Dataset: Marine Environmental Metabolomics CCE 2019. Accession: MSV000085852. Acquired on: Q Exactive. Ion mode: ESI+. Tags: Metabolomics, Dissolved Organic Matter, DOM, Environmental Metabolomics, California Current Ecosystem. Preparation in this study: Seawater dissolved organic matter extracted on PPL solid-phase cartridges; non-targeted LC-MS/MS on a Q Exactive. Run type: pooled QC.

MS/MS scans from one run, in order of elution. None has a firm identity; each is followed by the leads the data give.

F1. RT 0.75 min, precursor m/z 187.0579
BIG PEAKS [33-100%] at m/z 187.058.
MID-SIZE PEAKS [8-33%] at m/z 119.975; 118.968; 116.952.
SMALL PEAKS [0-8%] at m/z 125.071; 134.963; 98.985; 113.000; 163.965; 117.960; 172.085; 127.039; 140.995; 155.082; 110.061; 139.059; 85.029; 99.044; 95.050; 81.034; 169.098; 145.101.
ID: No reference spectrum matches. Formula: undetermined. Small ions: 110.061 C6H8NO+.

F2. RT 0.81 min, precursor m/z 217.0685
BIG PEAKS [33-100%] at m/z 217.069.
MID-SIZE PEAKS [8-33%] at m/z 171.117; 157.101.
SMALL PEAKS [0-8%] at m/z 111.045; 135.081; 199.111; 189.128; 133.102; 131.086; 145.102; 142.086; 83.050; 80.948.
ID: Tentative composition C7H14NaO6+. A better scan would help confirm this.

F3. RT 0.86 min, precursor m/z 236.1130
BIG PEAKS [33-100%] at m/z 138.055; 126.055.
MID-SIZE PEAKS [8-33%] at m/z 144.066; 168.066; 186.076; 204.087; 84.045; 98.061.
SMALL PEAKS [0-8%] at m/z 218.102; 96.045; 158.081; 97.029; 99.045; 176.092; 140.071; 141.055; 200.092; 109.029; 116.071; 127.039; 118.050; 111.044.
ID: Likely Methyl 2-acetamido-2-deoxy-glucopyranoside, COC1OC(CO)C(O)C(O)C1NC(C)=O or a close isomer (C9H17NO6, [M+H]+). Likely class: Organooxygen compounds.

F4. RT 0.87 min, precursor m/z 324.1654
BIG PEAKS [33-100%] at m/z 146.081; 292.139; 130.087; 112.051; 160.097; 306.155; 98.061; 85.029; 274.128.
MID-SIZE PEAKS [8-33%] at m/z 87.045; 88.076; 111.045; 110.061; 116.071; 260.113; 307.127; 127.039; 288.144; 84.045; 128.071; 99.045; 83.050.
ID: Ion formula C13H26NO8+; adduct and structure open. A better scan would help confirm this.

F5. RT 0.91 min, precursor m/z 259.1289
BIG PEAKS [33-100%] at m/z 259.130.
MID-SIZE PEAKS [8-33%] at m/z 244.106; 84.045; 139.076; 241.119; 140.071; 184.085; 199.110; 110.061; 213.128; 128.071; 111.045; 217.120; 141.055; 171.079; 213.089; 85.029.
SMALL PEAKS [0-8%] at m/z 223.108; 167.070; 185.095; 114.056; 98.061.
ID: Tentative composition C11H19N2O5+.

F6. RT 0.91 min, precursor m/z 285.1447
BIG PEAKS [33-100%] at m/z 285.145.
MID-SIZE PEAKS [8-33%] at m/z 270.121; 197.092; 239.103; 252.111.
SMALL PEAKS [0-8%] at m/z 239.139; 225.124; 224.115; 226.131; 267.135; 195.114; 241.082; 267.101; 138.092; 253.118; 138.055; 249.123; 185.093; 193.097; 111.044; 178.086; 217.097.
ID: Likely Palythene, CC=CNC1=C(OC)C(=NCC(=O)O)CC(O)(CO)C1 (C13H20N2O5, [M+H]+). Likely class: Carboxylic acids and derivatives.
Chance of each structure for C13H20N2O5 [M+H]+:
- Palythene, CC=CNC1=C(OC)C(=NCC(=O)O)CC(O)(CO)C1 75%
- none of these 25%

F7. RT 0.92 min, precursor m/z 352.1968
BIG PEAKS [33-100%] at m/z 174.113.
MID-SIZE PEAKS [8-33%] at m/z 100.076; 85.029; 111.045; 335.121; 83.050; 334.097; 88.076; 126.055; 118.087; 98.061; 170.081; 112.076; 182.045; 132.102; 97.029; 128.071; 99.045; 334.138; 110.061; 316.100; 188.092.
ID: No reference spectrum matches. Candidate ion formulas, none certain: C15H30NO8+ (77% of fragment height). Small ions: 174.113 C8H16NO3+, 111.045 C6H7O2+, 100.076 C5H10NO+, 85.029 C4H5O2+, 83.050 C5H7O+.

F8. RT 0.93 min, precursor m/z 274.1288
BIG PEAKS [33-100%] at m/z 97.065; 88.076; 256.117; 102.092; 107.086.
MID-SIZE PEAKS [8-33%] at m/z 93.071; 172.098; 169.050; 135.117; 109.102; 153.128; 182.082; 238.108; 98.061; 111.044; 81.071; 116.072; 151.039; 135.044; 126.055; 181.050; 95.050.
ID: Tentative composition C12H20NO6+.

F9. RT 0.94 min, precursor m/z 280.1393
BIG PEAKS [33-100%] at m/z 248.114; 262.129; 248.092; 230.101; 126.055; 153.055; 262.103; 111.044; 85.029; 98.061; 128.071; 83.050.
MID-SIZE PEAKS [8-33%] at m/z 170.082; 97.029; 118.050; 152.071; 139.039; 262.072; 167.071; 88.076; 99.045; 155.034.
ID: Tentative composition C11H22NO7+.
Chance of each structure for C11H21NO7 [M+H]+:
- COC1OC(C)C(NC(=O)C(O)CCO)C(O)C1O 18%
- CC(C)(C)OC(=O)NC1C(O)OC(CO)C(O)C1O 11%
- CC(=O)NC1C(C)OC(OC(CO)CO)C(O)C1O 7%
- COCCOC1OC(CO)C(O)C(O)C1NC(C)=O 6%
- COC1C(O)OC(C)C(NC(=O)C(O)CCO)C1O 3%
- none of these 55%

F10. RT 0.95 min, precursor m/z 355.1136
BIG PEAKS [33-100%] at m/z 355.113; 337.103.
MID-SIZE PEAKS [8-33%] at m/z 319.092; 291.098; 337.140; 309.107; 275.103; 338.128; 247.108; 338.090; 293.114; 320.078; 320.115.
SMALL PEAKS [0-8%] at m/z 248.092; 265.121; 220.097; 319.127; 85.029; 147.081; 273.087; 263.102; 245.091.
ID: Ion C15H19N2O8+, likely [M+H]+ of C15H18N2O8; structure open.

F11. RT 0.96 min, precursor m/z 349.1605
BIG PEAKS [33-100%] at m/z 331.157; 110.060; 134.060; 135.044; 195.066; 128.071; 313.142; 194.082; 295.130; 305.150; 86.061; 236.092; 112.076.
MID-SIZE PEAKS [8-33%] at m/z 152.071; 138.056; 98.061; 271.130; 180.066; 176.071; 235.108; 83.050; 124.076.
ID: Ion C14H25N2O8+, likely [M+H]+ of C14H24N2O8; structure open.

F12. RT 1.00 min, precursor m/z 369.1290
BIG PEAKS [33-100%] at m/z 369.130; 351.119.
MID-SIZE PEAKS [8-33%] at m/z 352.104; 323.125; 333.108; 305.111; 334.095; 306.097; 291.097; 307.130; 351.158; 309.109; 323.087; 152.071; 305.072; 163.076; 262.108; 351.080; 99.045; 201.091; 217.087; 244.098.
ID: Tentative composition C16H21N2O8+. A better scan would help confirm this.

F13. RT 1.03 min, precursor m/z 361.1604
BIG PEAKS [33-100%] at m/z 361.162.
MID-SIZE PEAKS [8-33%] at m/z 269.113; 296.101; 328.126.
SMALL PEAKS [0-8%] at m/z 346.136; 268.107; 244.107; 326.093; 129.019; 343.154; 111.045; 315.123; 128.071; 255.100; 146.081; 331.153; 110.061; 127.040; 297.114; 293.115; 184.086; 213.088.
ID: Ion C15H25N2O8+, likely [M+H]+ of C15H24N2O8; structure open.

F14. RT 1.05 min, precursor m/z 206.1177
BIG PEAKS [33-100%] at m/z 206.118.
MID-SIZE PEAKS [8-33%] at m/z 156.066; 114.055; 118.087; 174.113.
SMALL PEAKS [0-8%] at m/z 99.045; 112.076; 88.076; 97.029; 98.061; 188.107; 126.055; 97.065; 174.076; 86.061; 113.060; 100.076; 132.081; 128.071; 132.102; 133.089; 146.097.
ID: Tentative composition C12H16NO2+.

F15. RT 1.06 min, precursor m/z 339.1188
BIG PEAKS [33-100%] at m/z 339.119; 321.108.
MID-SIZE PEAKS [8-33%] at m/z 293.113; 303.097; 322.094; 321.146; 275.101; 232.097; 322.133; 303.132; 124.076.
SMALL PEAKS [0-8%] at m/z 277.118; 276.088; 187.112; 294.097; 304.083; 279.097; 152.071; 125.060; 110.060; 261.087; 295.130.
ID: Ion C15H19N2O7+, likely [M+H]+ of C15H18N2O7; structure open.

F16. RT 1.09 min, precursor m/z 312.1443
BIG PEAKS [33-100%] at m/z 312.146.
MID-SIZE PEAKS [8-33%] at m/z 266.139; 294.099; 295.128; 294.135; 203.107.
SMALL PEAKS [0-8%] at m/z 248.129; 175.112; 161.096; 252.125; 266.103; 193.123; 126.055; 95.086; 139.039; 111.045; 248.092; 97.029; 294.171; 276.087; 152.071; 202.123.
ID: Ion C15H22NO6+, likely [M+H]+ of C15H21NO6; structure open.

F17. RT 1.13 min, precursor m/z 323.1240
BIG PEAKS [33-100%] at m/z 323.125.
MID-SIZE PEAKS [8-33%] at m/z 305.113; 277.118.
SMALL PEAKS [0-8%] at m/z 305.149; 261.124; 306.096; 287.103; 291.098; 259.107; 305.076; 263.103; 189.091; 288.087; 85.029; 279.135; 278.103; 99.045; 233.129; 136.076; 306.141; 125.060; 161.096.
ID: Ion formula C15H19N2O6+; adduct and structure open.

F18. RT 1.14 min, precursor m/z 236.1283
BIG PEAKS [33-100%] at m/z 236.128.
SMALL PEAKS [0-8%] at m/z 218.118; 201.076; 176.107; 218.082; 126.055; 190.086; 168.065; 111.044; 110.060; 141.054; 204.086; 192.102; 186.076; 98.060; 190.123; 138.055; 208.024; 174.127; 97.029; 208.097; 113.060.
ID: Tentative composition C13H18NO3+.
Chance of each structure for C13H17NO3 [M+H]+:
- Virosine B, O=C1C=C2CC3C(O)CC2(O1)C1CCCCN31 10%
- none of these 90%

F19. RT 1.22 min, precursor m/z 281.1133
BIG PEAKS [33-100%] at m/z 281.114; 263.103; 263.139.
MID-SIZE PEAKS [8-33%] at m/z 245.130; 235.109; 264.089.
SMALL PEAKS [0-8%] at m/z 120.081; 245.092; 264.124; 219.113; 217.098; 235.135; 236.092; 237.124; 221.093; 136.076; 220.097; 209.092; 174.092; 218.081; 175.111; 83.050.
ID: Ion formula C13H17N2O5+; adduct and structure open. A better scan would help confirm this.

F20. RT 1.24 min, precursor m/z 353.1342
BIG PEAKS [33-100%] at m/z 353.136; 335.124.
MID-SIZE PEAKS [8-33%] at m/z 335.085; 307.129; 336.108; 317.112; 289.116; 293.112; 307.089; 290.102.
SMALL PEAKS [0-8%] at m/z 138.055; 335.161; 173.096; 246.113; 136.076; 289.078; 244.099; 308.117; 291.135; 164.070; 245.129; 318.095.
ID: Tentative composition C16H21N2O7+.

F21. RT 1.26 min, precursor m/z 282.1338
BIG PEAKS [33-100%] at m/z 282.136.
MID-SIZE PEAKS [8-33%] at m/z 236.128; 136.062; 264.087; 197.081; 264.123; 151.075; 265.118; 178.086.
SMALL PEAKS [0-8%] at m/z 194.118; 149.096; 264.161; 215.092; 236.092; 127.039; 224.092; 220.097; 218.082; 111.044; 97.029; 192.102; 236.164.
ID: Ion C14H20NO5+, likely [M+H]+ of C14H19NO5; structure open.

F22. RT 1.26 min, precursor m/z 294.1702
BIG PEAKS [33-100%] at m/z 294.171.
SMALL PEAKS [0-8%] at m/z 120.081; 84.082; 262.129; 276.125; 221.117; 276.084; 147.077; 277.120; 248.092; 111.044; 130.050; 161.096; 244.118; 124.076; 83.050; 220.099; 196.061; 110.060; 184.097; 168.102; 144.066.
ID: Tentative composition C16H24NO4+.
